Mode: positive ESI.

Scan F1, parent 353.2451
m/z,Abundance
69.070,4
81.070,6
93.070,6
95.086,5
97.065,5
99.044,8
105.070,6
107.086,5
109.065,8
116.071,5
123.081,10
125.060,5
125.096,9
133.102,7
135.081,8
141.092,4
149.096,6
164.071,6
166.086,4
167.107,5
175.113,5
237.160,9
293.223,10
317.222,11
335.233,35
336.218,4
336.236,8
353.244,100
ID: Tentative composition C22H34NaO2+. Elutes at 202 s.
Assigned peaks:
- 353.244: precursor
- 175.113: C12H15O+ (loss of C10H19NaO)
- 167.107: C10H15O2+ (loss of C12H19Na)
- 149.096: C10H13O+
- 141.092: C8H13O2+
- 135.081: C9H11O+
- 133.102: C10H13+
- 125.096: C8H13O+
- 125.060: C7H9O2+
- 123.081: C8H11O+
- 109.065: C7H9O+
- 107.086: C8H11+
- 105.070: C8H9+
- 99.044: C5H7O2+
- 97.065: C6H9O+
- 95.086: C7H11+
- 93.070: C7H9+
- 81.070: C6H9+
- 69.070: C5H9+

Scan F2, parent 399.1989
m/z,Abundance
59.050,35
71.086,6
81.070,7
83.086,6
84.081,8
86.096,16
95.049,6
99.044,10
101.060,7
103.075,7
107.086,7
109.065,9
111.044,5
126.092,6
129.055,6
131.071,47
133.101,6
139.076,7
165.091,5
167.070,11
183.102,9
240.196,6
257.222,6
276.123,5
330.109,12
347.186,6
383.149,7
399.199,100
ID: Small ions: 139.076 C8H11O2+, 133.101 C10H13+, 131.071 C6H11O3+, 129.055 C6H9O3+, 126.092 C7H12NO+, 111.044 C6H7O2+, 109.065 C7H9O+, 107.086 C8H11+, 103.075 C5H11O2+, 101.060 C5H9O2+, 99.044 C5H7O2+, 95.049 C6H7O+, 86.096 C5H12N+, 84.081 C5H10N+, 83.086 C6H11+, 81.070 C6H9+, 71.086 C5H11+, 59.050 C3H7O+. Elutes at 209 s.

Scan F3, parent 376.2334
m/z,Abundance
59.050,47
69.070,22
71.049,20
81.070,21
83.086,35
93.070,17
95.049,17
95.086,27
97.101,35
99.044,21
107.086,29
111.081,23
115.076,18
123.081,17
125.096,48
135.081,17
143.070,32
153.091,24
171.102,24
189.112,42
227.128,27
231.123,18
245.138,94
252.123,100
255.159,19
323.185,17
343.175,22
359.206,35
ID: C18H34NO7+; most likely C18H30O7 as [M+NH4]+. No structure assigned. Elutes at 210 s.
Assigned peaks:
- 359.206: C18H31O7+ (loss of NH3)
- 323.185: C18H27O5+ (loss of 2 H2O + NH3)
- 255.159: C14H23O4+ (loss of C4H11NO3)
- 245.138: C12H21O5+ (loss of C6H13NO2)
- 231.123: C11H19O5+ (loss of C7H15NO2)
- 227.128: C12H19O4+ (loss of C6H15NO3)
- 189.112: C9H17O4+ (loss of C9H17NO3)
- 171.102: C9H15O3+
- 153.091: C9H13O2+
- 143.070: C7H11O3+
- 135.081: C9H11O+
- 125.096: C8H13O+
- 123.081: C8H11O+
- 115.076: C6H11O2+
- 111.081: C7H11O+
- 107.086: C8H11+
- 99.044: C5H7O2+
- 97.101: C7H13+
- 95.086: C7H11+
- 95.049: C6H7O+
- 93.070: C7H9+
- 83.086: C6H11+
- 81.070: C6H9+
- 71.049: C4H7O+
- 69.070: C5H9+
- 59.050: C3H7O+

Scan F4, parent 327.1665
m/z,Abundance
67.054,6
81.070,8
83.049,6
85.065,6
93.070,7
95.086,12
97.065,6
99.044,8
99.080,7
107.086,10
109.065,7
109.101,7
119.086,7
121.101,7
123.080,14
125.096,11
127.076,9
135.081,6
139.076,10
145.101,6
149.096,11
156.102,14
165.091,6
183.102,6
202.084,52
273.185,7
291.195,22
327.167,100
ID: Small ions: 156.102 C8H14NO2+, 149.096 C10H13O+, 145.101 C11H13+, 139.076 C8H11O2+, 135.081 C9H11O+, 127.076 C7H11O2+, 125.096 C8H13O+, 123.080 C8H11O+, 121.101 C9H13+, 119.086 C9H11+, 109.101 C8H13+, 109.065 C7H9O+, 107.086 C8H11+, 99.080 C6H11O+, 99.044 C5H7O2+, 97.065 C6H9O+, 95.086 C7H11+, 93.070 C7H9+, 85.065 C5H9O+, 83.049 C5H7O+, 81.070 C6H9+, 67.054 C5H7+. Elutes at 212 s.

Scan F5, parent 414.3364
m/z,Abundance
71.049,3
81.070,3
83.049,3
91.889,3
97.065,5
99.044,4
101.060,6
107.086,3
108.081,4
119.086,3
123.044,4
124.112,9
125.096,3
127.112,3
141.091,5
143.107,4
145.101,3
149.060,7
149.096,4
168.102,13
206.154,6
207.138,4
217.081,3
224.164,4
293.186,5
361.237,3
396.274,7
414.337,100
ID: C27H44NO2+; most likely C27H43NO2 as [M+H]+. No structure assigned. Likely class: Steroids and steroid derivatives. Elutes at 218 s.
Ranked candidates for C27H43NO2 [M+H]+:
- Rubijervine, CC1CCC2C(C)C3C(CC4C5CC=C6CC(O)CCC6(C)C5CC(O)C43C)N2C1: 0.33
- CC1CC=C(C(C)C2C(O)CC3C4CC=C5CC(O)CCC5(C)C4CCC32C)NC1: 0.03
- Etioline, CC1CCC(C(C)C2C(O)CC3C4CC=C5CC(O)CCC5(C)C4CCC32C)=NC1: 0.03
- other: 0.61
Assigned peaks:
- 414.337: precursor
- 224.164: C13H22NO2+ (loss of C14H22)
- 207.138: C13H19O2+
- 206.154: C13H20NO+
- 168.102: C9H14NO2+
- 149.096: C10H13O+
- 149.060: C9H9O2+
- 145.101: C11H13+
- 143.107: C8H15O2+
- 141.091: C8H13O2+
- 127.112: C8H15O+
- 125.096: C8H13O+
- 124.112: C8H14N+
- 123.044: C7H7O2+
- 119.086: C9H11+
- 108.081: C7H10N+
- 107.086: C8H11+
- 101.060: C5H9O2+
- 99.044: C5H7O2+
- 97.065: C6H9O+
- 83.049: C5H7O+
- 81.070: C6H9+
- 71.049: C4H7O+

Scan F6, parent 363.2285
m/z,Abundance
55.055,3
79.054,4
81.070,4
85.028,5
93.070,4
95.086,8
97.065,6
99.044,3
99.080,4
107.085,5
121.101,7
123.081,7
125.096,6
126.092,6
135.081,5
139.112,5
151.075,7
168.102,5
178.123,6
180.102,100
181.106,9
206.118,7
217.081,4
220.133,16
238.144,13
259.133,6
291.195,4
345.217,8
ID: C20H31N2O4+; most likely C20H30N2O4 as [M+H]+. No structure assigned. A better scan would help confirm this. Elutes at 219 s.
Assigned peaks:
- 345.217: C20H29N2O3+ (loss of H2O)
- 291.195: C18H27O3+ (loss of C2H4N2O)
- 259.133: C16H19O3+ (loss of C4H12N2O)
- 238.144: C13H20NO3+ (loss of C7H11NO)
- 220.133: C13H18NO2+ (loss of C7H13NO2)
- 206.118: C12H16NO2+ (loss of C8H15NO2)
- 180.102: C10H14NO2+ (loss of C10H17NO2)
- 178.123: C11H16NO+ (loss of C9H15NO3)
- 168.102: C9H14NO2+ (loss of C11H17NO2)
- 151.075: C9H11O2+
- 139.112: C9H15O+
- 135.081: C9H11O+
- 126.092: C7H12NO+
- 125.096: C8H13O+
- 123.081: C8H11O+
- 121.101: C9H13+
- 107.085: C8H11+
- 99.080: C6H11O+
- 97.065: C6H9O+
- 95.086: C7H11+
- 85.028: C4H5O2+
- 79.054: C6H7+

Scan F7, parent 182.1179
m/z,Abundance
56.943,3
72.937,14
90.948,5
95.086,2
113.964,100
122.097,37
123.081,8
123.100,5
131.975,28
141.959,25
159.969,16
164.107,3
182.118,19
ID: The ion is C10H16NO2+. A better scan would help confirm this. Much of the strong signal is not assigned to this ion. Elutes at 220 s.

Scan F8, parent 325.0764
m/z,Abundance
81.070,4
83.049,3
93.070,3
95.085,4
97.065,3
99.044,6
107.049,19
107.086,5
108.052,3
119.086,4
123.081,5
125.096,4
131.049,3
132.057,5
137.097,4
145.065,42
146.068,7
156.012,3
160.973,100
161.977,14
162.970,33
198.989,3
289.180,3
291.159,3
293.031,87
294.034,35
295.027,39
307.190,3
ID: Small ions: 123.081 C8H11O+, 107.049 C7H7O+, 99.044 C5H7O2+. Elutes at 223 s.

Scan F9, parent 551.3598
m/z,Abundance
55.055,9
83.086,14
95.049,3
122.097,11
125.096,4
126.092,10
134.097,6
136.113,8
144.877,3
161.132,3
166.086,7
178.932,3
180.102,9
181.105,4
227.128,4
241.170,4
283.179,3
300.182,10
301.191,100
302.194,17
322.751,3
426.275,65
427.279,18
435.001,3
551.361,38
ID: Tentative composition C32H47N4O4+. Elutes at 224 s.
Assigned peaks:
- 551.361: precursor
- 426.275: C25H36N3O3+ (loss of C7H11NO)
- 301.191: C18H25N2O2+
- 300.182: C18H24N2O2+•
- 241.170: C16H21N2+
- 180.102: C10H14NO2+
- 166.086: C9H12NO2+
- 136.113: C9H14N+
- 134.097: C9H12N+
- 126.092: C7H12NO+
- 125.096: C8H13O+
- 122.097: C8H12N+
- 83.086: C6H11+
- 55.055: C4H7+

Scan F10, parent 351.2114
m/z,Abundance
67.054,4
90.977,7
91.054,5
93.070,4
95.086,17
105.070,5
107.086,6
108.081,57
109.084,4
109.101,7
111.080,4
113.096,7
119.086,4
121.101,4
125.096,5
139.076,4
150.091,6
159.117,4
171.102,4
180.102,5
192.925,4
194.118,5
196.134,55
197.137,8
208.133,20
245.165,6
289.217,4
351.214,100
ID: Small ions: 171.102 C9H15O3+, 159.117 C12H15+, 150.091 C9H12NO+, 139.076 C8H11O2+, 125.096 C8H13O+, 121.101 C9H13+, 119.086 C9H11+, 113.096 C7H13O+, 111.080 C7H11O+, 109.101 C8H13+, 108.081 C7H10N+, 107.086 C8H11+, 105.070 C8H9+, 95.086 C7H11+, 93.070 C7H9+, 91.054 C7H7+, 67.054 C5H7+. Elutes at 239 s.

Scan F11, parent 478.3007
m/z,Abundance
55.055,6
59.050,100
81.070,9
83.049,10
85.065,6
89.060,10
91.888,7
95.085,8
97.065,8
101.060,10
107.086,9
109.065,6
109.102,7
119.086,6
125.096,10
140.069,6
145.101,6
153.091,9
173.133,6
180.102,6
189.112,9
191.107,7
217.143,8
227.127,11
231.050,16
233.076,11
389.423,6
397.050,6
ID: C23H44NO9+; most likely C23H40O9 as [M+NH4]+. No structure assigned. A better scan would help confirm this. Elutes at 240 s.
Assigned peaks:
- 231.050: C9H11O7+
- 227.127: C12H19O4+
- 217.143: C11H21O4+
- 191.107: C12H15O2+
- 189.112: C9H17O4+
- 180.102: C10H14NO2+
- 173.133: C13H17+
- 153.091: C9H13O2+
- 145.101: C11H13+
- 125.096: C8H13O+
- 119.086: C9H11+
- 109.102: C8H13+
- 109.065: C7H9O+
- 107.086: C8H11+
- 101.060: C5H9O2+
- 97.065: C6H9O+
- 95.085: C7H11+
- 89.060: C4H9O2+
- 85.065: C5H9O+
- 83.049: C5H7O+
- 81.070: C6H9+
- 59.050: C3H7O+
- 55.055: C4H7+

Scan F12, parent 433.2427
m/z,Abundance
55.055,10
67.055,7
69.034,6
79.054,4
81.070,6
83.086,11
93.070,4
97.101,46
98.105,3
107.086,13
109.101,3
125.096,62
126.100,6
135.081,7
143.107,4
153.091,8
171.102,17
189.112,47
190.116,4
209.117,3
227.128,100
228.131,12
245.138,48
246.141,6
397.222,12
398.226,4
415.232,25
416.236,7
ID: Probably not a sample metabolite as such: magnesium adduct ion, MgC18H39N3O5S+. Elutes at 241 s.

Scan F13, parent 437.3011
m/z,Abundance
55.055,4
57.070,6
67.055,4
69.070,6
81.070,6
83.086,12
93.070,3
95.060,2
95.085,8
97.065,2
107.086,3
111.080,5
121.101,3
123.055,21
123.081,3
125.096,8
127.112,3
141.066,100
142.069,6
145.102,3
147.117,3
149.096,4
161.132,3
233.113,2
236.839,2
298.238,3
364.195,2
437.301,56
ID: Tentative formulas, best first: C24H41N2O5+ (96% of fragment height). If C24H41N2O5+: main product ions: 149.096 C10H13O+, 141.066 C6H9N2O2+, 125.096 C8H13O+, 123.055 C6H7N2O+, 111.080 C7H11O+, 95.085 C7H11+, 83.086 C6H11+, 81.070 C6H9+, 69.070 C5H9+, 67.055 C5H7+, 57.070 C4H9+, 55.055 C4H7+. Elutes at 247 s.

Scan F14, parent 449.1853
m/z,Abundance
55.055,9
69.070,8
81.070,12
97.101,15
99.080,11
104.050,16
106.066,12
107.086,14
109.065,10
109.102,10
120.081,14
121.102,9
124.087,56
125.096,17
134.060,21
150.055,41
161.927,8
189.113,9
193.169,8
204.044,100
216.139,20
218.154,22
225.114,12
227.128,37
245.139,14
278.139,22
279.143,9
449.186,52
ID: C21H29N4O5S+; most likely C21H28N4O5S as [M+H]+. No structure assigned. Elutes at 249 s.
Ranked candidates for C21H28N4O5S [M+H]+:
- CCCCCC(=O)CC(Nc1ccc(S(=O)(=O)Nc2nc(C)cc(C)n2)cc1)C(=O)O (in silico): 0.11
- other: 0.89
Assigned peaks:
- 449.186: precursor
- 278.139: C15H20NO4+ (loss of C6H9N3OS)
- 245.139: C12H21O5+
- 227.128: C12H19O4+
- 225.114: C13H13N4+
- 218.154: C14H20NO+
- 216.139: C14H18NO+
- 193.169: C12H21N2+
- 150.055: C8H8NO2+
- 134.060: C8H8NO+
- 125.096: C8H13O+
- 124.087: C6H10N3+
- 121.102: C9H13+
- 120.081: C8H10N+
- 109.102: C8H13+
- 109.065: C7H9O+
- 107.086: C8H11+
- 106.066: C7H8N+
- 104.050: C7H6N+
- 99.080: C6H11O+
- 97.101: C7H13+
- 81.070: C6H9+
- 69.070: C5H9+
- 55.055: C4H7+

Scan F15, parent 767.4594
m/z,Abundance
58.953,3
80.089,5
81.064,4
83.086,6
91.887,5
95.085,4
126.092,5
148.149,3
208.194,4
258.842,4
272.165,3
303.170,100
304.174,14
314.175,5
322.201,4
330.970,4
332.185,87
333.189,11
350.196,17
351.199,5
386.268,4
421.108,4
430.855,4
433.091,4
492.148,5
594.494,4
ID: Small ions: 126.092 C7H12NO+, 83.086 C6H11+. Elutes at 252 s.

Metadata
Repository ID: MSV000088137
